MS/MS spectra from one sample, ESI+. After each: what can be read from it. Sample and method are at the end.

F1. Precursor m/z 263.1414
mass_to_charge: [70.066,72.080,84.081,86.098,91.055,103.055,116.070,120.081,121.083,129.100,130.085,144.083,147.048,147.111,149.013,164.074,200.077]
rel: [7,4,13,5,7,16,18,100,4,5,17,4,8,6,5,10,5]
Fragments with one fitting formula: 116.070 C5H10NO2+, 91.055 C7H7+, 84.081 C5H10N+. Formula: undetermined. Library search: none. tR 2.5 min.

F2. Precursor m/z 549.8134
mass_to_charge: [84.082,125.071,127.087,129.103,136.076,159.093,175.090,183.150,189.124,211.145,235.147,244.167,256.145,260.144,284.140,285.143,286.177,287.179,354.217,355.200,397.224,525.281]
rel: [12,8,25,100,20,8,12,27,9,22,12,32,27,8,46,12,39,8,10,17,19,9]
Fragments with one fitting formula: 136.076 C8H10NO+, 129.103 C6H13N2O+, 127.087 C6H11N2O+. Often a marker: 136.076 (tyrosine immonium); isomers are possible. Formula: undetermined. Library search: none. tR 3.0 min.

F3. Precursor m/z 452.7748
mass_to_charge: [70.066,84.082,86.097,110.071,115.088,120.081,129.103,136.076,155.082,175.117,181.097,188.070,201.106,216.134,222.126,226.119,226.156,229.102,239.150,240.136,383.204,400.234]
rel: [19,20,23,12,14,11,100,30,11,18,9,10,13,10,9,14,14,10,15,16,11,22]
Fragments with one fitting formula: 136.076 C8H10NO+, 129.103 C6H13N2O+, 86.097 C5H12N+. Often a marker: 136.076 (tyrosine immonium), 86.097 (leucine or isoleucine immonium); isomers are possible. Formula: undetermined. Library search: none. tR 3.1 min.

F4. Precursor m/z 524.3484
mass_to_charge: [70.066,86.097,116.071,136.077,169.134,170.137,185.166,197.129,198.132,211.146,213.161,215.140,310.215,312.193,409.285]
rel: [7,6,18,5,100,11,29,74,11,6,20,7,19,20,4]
Fragments with one fitting formula: 169.134 C9H17N2O+, 116.071 C5H10NO2+. Formula: undetermined. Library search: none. tR 3.4 min.

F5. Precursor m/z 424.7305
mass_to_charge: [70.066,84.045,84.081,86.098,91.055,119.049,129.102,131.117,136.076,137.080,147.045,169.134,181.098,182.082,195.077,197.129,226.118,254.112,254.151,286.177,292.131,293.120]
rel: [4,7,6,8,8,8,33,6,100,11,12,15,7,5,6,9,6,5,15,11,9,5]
Fragments with one fitting formula: 169.134 C9H17N2O+, 136.076 C8H10NO+, 129.102 C6H13N2O+, 84.081 C5H10N+, 84.045 C4H6NO+. Often a marker: 136.076 (tyrosine immonium); isomers are possible. Formula: undetermined. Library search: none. tR 2.6 min.

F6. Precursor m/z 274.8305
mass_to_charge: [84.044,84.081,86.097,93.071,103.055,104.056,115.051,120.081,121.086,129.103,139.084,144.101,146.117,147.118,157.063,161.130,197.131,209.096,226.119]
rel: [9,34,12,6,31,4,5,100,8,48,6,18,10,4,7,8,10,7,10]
Formula: undetermined. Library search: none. tR 2.6 min.

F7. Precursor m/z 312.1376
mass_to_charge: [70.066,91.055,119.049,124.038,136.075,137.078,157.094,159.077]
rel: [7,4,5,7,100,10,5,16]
Candidate ion formulas, none certain: C14H22N3O3S+ (score 0.43, explains 60%). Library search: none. tR 2.4 min.

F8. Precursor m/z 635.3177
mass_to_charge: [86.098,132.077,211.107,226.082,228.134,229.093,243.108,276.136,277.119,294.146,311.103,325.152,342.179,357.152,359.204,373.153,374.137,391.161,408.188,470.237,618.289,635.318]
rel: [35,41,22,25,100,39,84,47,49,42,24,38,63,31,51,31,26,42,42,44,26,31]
annotation: [null,"C4H10N3O2+","C10H15N2O3+",null,"C10H18N3O3+",null,null,null,null,null,null,"C15H17N8O+",null,null,null,null,"C20H22O7+•","C18H23N4O6+",null,null,"C28H40N7O9+ (NH3 lost)","C28H43N8O9+ precursor"]
Tentative composition C28H43N8O9+. This scan alone may not settle the call. (p = 0.70). tR 2.7 min.
Structure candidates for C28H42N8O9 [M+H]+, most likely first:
CCC(C)C(N)C(=O)NC(CC(N)=O)C(=O)NC(CC(N)=O)C(=O)NC(CCC(N)=O)C(=O)NC(Cc1ccccc1)C(=O)O (in silico): 11%
not listed: 89%

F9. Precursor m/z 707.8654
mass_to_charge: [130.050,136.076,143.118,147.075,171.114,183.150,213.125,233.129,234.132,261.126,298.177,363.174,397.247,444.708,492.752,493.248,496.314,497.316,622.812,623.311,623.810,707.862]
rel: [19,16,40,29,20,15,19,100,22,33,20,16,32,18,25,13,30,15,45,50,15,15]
Fragments with one fitting formula: 147.075 C5H11N2O3+, 143.118 C7H15N2O+, 136.076 C8H10NO+, 130.050 C5H8NO3+. Often a marker: 136.076 (tyrosine immonium); isomers are possible. Formula: undetermined. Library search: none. tR 3.2 min.

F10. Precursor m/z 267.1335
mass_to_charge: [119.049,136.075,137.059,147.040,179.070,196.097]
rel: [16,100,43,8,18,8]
annotation: ["C8H7O+","C8H10NO+","C8H9O2+","C4H7N2O4+","C10H11O3+ (C3H8N2O lost)","C10H14NO3+ (C3H5NO lost)"]
[M+H]+ of C13H18N2O4; a weak lead is COC(=O)C(Cc1ccc(O)cc1)NC(=O)C(C)N or something close to it. Likely class: Carboxylic acids and derivatives. (p = 0.61). tR 1.4 min.
Structure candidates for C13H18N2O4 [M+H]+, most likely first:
COC(=O)C(Cc1ccc(O)cc1)NC(=O)C(C)N: 61%
CNCC(=O)NC(Cc1ccc(O)cc1)C(=O)OC: 4%
not listed: 35%

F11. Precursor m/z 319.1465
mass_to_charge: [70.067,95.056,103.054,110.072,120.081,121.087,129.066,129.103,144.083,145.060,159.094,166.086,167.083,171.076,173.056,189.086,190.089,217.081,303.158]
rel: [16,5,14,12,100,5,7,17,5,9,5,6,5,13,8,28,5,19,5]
Fragments with one fitting formula: 129.103 C6H13N2O+, 129.066 C5H9N2O2+, 103.054 C8H7+. Formula: undetermined. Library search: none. tR 3.0 min.

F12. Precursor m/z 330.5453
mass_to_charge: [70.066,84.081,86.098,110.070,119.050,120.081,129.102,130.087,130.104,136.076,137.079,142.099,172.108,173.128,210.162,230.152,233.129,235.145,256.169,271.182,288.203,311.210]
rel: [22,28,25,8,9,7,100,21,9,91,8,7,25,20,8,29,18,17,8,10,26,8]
Fragments with one fitting formula: 129.102 C6H13N2O+, 110.070 C5H8N3+, 84.081 C5H10N+, 70.066 C4H8N+. Often a marker: 84.081 (lysine or pipecolate immonium), 70.066 (proline immonium); isomers are possible. Formula: undetermined. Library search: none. tR 3.1 min.

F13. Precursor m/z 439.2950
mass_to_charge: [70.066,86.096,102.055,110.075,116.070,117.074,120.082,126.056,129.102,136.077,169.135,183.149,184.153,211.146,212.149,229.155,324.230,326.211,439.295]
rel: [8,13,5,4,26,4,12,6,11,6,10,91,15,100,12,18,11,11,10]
Fragments with one fitting formula: 116.070 C5H10NO2+, 86.096 C5H12N+. Formula: undetermined. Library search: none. tR 3.5 min.

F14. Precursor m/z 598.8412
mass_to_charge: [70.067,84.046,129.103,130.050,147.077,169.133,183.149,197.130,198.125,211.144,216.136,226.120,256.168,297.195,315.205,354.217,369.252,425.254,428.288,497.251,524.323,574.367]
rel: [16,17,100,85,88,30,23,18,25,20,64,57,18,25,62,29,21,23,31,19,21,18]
Fragments with one fitting formula: 169.133 C9H17N2O+, 130.050 C5H8NO3+. Formula: undetermined. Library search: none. tR 3.4 min.

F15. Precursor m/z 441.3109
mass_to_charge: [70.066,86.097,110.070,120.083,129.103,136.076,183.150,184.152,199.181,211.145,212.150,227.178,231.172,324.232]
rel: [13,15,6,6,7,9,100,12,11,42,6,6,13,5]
Fragments with one fitting formula: 136.076 C8H10NO+, 129.103 C6H13N2O+, 86.097 C5H12N+. Often a marker: 86.097 (leucine or isoleucine immonium); isomers are possible. Formula: undetermined. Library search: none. tR 3.4 min.

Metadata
Species: Mus musculus
Instrument: impact
Method: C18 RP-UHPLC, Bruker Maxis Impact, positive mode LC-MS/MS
